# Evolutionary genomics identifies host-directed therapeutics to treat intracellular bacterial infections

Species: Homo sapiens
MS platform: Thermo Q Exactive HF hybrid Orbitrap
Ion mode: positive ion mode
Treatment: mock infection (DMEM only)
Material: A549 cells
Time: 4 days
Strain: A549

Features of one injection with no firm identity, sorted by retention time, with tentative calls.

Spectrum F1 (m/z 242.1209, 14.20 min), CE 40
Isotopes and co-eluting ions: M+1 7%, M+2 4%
Masse 242.1210, Int. 1000 "C12H20NO2S+ (precursor)"
Masse 214.0886, Int. 68
Masse 196.0809, Int. 50 "C10H14NOS+ (C2H6O lost)"
Masse 106.0657, Int. 684 "C7H8N+ (C5H12O2S lost)"
Result: C12H20NO2S+; most likely C12H19NO2S as [M+H]+. No structure assigned. A better scan would help confirm this.

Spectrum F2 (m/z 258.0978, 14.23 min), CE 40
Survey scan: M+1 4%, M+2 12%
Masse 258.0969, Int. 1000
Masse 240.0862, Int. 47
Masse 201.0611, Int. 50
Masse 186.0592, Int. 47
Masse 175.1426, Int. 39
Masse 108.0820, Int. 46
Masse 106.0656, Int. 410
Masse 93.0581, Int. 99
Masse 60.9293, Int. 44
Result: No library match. Ranked ion formulas (unconfirmed): C11H16NO6+ (score 0.57, explains 43%). The first would be C11H15NO6 as [M+H]+. Under C11H16NO6+: fragments: 108.0820 C7H10N+, 106.0656 C7H8N+.

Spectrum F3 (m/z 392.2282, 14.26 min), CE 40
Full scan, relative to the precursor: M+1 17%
Masse 252.3044, Int. 36
Masse 113.0603, Int. 1000 "C6H9O2+"
Masse 78.9830, Int. 31
Masse 69.0346, Int. 104 "C4H5O+"
Result: Ion formula probably C18H34NO8+.
Candidates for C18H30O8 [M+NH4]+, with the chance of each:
- C=C(C)C(=O)OCCOCCOCCOCCOCCOC(=O)C(=C)C, p=0.37
- C=C(C)C(=O)OCCOC(C)OCCOC(C)OCCOC(=O)C(=C)C, p=0.03
- none of these, p=0.60

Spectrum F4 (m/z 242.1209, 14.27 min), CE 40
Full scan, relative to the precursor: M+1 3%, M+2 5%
Masse 242.1212, Int. 1000 "C12H20NO2S+ (precursor)"
Masse 214.0893, Int. 51
Masse 196.0795, Int. 48 "C10H14NOS+ (C2H6O lost)"
Masse 186.0588, Int. 36 "C8H12NO2S+ (C4H8 lost)"
Masse 106.0658, Int. 617 "C7H8N+ (C5H12O2S lost)"
Masse 93.0580, Int. 69 "C6H7N+•"
Masse 86.0966, Int. 31 "C5H12N+ (C7H8O2S lost)"
Result: C12H20NO2S+; most likely C12H19NO2S as [M+H]+. No structure assigned. A better scan would help confirm this.

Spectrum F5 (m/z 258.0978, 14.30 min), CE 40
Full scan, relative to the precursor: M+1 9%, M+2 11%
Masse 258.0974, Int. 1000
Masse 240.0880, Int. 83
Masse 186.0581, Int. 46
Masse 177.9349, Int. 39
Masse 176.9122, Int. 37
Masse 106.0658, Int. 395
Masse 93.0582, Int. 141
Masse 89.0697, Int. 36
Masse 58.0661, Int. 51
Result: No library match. Ranked ion formulas (unconfirmed): C11H16NO6+ (score 0.79, explains 56%). The first would be C11H15NO6 as [M+H]+. Under C11H16NO6+: fragments: 240.0880 C11H14NO5+, 106.0658 C7H8N+, 58.0661 C3H8N+. Mass differences fit H2O to 240.0880.

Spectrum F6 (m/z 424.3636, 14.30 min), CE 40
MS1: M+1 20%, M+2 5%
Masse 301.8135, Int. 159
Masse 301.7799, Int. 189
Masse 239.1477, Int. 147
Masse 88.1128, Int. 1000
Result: Composition C22H50NO6+; not identified further. A better scan would help confirm this.

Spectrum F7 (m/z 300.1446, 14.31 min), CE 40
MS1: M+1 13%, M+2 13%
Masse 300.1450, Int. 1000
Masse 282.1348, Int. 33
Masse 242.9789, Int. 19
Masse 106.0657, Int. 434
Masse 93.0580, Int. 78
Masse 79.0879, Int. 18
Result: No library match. Ranked ion formulas (unconfirmed): C14H22NO6+ (score 0.90, explains 80%). The first would be C14H21NO6 as [M+H]+. Under C14H22NO6+: assigned ions: 282.1348 C14H20NO5+, 106.0657 C7H8N+.

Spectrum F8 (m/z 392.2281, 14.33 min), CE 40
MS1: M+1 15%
Masse 301.7840, Int. 68
Masse 149.0240, Int. 53 "C8H5O3+"
Masse 145.1563, Int. 36
Masse 131.1372, Int. 34
Masse 113.0603, Int. 1000 "C6H9O2+"
Masse 69.0343, Int. 91 "C4H5O+"
Result: [M+NH4]+ of C18H30O8; a weak lead is C=C(C)C(=O)OCCOCCOCCOCCOCCOC(=O)C(=C)C or something close to it.
Candidates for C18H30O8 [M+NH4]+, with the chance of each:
- C=C(C)C(=O)OCCOCCOCCOCCOCCOC(=O)C(=C)C, p=0.37
- none of these, p=0.63

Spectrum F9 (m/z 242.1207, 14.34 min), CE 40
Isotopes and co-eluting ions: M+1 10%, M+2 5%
Masse 242.1211, Int. 1000 "C12H20NO2S+ (precursor)"
Masse 214.0889, Int. 41
Masse 196.0800, Int. 47 "C10H14NOS+ (C2H6O lost)"
Masse 122.8770, Int. 32
Masse 106.0657, Int. 591 "C7H8N+ (C5H12O2S lost)"
Masse 93.0583, Int. 52
Masse 65.9967, Int. 30
Masse 63.0476, Int. 33
Masse 50.9770, Int. 36
Result: Ion formula probably C12H20NO2S+. A better scan would help confirm this.

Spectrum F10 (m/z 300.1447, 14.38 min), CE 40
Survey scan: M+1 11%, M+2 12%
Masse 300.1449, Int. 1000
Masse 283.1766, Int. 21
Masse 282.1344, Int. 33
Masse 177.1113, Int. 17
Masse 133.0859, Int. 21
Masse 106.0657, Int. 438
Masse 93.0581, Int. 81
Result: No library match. Ranked ion formulas (unconfirmed): C14H22NO6+ (score 0.84, explains 73%). The first would be C14H21NO6 as [M+H]+. Under C14H22NO6+: fragments: 282.1344 C14H20NO5+, 133.0859 C6H13O3+, 106.0657 C7H8N+.

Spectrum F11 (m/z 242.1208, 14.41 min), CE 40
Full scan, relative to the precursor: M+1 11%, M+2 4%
Masse 242.1212, Int. 1000 "C12H20NO2S+ (precursor)"
Masse 214.0905, Int. 61 "C10H16NO2S+ (C2H4 lost)"
Masse 196.0789, Int. 84
Masse 171.0650, Int. 40
Masse 168.0482, Int. 50 "C8H10NOS+ (C4H10O lost)"
Masse 106.0658, Int. 761 "C7H8N+ (C5H12O2S lost)"
Masse 93.0582, Int. 70
Result: Ion formula probably C12H20NO2S+. A better scan would help confirm this.

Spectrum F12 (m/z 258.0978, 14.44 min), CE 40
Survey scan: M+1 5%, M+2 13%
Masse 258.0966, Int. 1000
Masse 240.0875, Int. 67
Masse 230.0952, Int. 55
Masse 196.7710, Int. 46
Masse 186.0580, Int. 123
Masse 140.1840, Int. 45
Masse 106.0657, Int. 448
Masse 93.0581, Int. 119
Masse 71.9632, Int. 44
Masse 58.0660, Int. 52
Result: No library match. Ranked ion formulas (unconfirmed): C11H16NO6+ (score 0.81, explains 55%). The first would be C11H15NO6 as [M+H]+. Under C11H16NO6+: main product ions: 240.0875 C11H14NO5+, 106.0657 C7H8N+, 58.0660 C3H8N+. Mass differences fit H2O to 240.0875.

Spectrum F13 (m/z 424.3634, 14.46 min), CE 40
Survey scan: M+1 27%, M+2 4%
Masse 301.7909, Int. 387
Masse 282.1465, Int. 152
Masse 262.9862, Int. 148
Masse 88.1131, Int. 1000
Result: Ion formula probably C22H50NO6+. A better scan would help confirm this.

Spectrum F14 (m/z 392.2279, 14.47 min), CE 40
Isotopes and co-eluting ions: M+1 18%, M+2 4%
Masse 301.7904, Int. 92
Masse 149.0236, Int. 60 "C8H5O3+"
Masse 113.0603, Int. 1000 "C6H9O2+"
Masse 69.0344, Int. 110 "C4H5O+"
Masse 51.0323, Int. 34
Result: [M+NH4]+ of C18H30O8; a weak lead is C=C(C)C(=O)OCCOCCOCCOCCOCCOC(=O)C(=C)C or something close to it.
Candidates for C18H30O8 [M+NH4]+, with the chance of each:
- C=C(C)C(=O)OCCOCCOCCOCCOCCOC(=O)C(=C)C, p=0.37
- none of these, p=0.63

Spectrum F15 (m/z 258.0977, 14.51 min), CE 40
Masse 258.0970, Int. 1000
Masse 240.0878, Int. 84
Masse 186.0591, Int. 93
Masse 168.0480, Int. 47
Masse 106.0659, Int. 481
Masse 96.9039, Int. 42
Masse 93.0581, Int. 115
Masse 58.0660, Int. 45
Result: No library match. Ranked ion formulas (unconfirmed): C11H16NO6+ (score 0.85, explains 68%). The first would be C11H15NO6 as [M+H]+. Under C11H16NO6+: fragments: 240.0878 C11H14NO5+, 106.0659 C7H8N+, 58.0660 C3H8N+. Mass differences fit H2O to 240.0878.
